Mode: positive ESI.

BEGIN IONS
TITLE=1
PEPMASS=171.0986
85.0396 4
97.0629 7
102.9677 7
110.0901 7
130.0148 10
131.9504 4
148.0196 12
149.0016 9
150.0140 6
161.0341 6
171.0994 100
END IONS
Ion formula probably C7H16NaO3+. A better scan would help confirm this. Eluted at 107 s.

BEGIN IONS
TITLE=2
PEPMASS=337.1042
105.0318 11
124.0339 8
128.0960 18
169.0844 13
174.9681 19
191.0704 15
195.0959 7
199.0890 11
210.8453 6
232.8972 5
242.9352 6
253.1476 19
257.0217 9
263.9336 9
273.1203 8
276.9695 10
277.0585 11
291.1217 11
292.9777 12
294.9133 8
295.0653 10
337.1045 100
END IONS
Ion formula probably C18H18NaO5+. This ion alone may not settle the call. Eluted at 158 s.

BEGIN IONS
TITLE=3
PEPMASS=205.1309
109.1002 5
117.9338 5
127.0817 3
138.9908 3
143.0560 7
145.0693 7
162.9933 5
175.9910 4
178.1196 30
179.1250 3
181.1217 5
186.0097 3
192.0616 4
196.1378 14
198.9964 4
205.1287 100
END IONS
Mass differences fit HCN to 178.1196. Small ions: 109.1002 C8H13+. Formula: undetermined. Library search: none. Eluted at 167 s.

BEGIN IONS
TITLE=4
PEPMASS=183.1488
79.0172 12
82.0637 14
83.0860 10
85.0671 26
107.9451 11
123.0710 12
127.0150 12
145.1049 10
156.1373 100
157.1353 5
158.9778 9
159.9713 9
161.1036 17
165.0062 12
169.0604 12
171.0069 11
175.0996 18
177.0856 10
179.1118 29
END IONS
Mass differences fit HCN to 156.1373. Small ions: 83.0860 C6H11+. Formula: undetermined. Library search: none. Eluted at 170 s.

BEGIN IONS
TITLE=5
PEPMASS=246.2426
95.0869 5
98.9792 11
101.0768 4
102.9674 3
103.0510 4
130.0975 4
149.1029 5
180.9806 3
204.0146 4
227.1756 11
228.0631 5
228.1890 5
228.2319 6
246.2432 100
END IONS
Ion formula probably C14H32NO2+. A better scan would help confirm this. Eluted at 186 s.

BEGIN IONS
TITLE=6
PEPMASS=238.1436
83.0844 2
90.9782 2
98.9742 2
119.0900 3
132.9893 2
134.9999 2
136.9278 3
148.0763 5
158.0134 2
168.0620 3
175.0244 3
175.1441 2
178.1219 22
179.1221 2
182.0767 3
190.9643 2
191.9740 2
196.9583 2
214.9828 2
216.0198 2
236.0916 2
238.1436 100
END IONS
Ion formula probably C13H20NO3+. Eluted at 206 s.

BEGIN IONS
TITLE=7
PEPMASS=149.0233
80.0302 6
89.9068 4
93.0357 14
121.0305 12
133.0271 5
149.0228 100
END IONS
The ion is C8H5O3+. Eluted at 214 s.

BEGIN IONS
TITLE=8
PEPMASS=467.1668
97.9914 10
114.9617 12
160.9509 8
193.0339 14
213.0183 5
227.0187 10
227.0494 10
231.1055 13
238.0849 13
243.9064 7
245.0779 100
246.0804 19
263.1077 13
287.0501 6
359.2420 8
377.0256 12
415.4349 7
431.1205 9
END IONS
Ion formula probably C24H28NaO8+. Eluted at 215 s.
Peak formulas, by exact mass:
287.0501 C13H12NaO6+ (loss of C11H16O2)
263.1077 C9H20NaO7+
245.0779 C12H14NaO4+
227.0187 C9H7O7+
193.0339 C6H9O7+

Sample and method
MS platform: maXis
Study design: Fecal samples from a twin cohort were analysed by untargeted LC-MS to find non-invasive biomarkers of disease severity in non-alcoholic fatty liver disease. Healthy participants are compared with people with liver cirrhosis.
Run details: method: reverse phase C18, ESI positive, maXis II; run type: blank
Study: twin study
Tags: fecal, NAFLD, twins
